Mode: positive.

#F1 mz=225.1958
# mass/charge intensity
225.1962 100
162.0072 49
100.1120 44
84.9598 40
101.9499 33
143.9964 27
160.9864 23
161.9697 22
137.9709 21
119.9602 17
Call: The ion is C13H25N2O+. Much of the strong signal is not assigned to this ion. tR 6.0 min.

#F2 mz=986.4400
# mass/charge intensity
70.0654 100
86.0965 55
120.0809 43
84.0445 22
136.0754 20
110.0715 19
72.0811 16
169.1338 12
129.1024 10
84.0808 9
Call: Fragments with one fitting formula: 169.1338 C9H17N2O+, 129.1024 C6H13N2O+, 120.0809 C8H10N+, 86.0965 C5H12N+, 84.0808 C5H10N+, 84.0445 C4H6NO+, 72.0811 C4H10N+, 70.0654 C4H8N+. tR 6.1 min.

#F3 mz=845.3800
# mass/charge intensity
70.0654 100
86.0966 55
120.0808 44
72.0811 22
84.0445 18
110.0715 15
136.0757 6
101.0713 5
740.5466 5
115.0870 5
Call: Fragments with one fitting formula: 136.0757 C8H10NO+, 120.0808 C8H10N+, 86.0966 C5H12N+, 84.0445 C4H6NO+, 72.0811 C4H10N+, 70.0654 C4H8N+. tR 6.2 min.

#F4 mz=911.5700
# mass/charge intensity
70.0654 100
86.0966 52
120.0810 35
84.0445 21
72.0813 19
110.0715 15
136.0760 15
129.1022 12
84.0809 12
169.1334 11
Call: Fragments with one fitting formula: 136.0760 C8H10NO+, 129.1022 C6H13N2O+, 120.0810 C8H10N+, 86.0966 C5H12N+, 84.0809 C5H10N+, 84.0445 C4H6NO+, 72.0813 C4H10N+, 70.0654 C4H8N+. tR 6.2 min.

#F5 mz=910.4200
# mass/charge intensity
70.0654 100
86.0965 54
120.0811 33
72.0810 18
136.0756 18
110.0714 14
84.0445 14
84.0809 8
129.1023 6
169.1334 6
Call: Fragments with one fitting formula: 136.0756 C8H10NO+, 120.0811 C8H10N+, 110.0714 C5H8N3+, 86.0965 C5H12N+, 84.0809 C5H10N+, 84.0445 C4H6NO+, 72.0810 C4H10N+, 70.0654 C4H8N+. tR 6.4 min.

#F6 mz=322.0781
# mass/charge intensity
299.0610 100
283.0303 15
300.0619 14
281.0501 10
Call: Likely siloxane background ion. tR 6.9 min.

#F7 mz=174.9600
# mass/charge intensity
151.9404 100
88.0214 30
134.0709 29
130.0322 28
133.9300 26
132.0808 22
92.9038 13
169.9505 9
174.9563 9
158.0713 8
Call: Not annotated. tR 7.2 min.

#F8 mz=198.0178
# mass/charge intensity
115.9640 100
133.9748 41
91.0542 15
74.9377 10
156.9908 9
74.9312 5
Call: Likely inorganic or metal-containing ion. tR 7.3 min.

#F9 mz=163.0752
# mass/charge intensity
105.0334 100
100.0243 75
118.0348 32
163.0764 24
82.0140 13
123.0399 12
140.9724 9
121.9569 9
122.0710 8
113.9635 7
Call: The ion is C10H11O2+. tR 7.5 min.

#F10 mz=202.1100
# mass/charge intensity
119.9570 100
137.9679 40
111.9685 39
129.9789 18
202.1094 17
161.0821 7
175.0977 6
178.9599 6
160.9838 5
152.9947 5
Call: Tentative composition C10H12N5+. The call may need more than this one scan. Much of the strong signal is not assigned to this ion. tR 8.0 min.

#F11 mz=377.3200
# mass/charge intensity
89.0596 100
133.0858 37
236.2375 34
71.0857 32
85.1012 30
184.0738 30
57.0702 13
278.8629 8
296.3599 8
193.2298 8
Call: Fragments with one fitting formula: 133.0858 C6H13O3+, 89.0596 C4H9O2+, 85.1012 C6H13+, 71.0857 C5H11+, 57.0702 C4H9+. tR 8.2 min.

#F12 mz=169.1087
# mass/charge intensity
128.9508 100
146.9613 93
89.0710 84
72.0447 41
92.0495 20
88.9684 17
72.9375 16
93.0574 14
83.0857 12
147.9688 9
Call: Tentative composition C7H13N4O+. The call may need more than this one scan. Much of the strong signal is not assigned to this ion. tR 8.9 min.

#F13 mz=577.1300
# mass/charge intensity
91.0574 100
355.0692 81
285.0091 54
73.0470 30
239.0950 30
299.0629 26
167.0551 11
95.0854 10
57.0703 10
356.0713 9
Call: Likely siloxane background ion. tR 9.3 min.

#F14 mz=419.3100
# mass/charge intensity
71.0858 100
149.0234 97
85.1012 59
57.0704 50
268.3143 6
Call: Fragments with one fitting formula: 85.1012 C6H13+, 71.0858 C5H11+, 57.0704 C4H9+. tR 9.6 min.

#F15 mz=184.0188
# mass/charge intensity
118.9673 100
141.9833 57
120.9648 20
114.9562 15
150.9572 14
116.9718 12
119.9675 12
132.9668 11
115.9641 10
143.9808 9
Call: Likely inorganic or metal-containing ion. tR 9.7 min.

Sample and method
MS platform: Q Exactive
Study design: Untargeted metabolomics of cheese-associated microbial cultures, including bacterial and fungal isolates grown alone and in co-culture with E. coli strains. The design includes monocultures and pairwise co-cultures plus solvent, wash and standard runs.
Sample metadata: method: C18 RP-UHPLC positive, Q Exactive; run type: blank
Dataset: cheese cultures - Jan 2018
Accession: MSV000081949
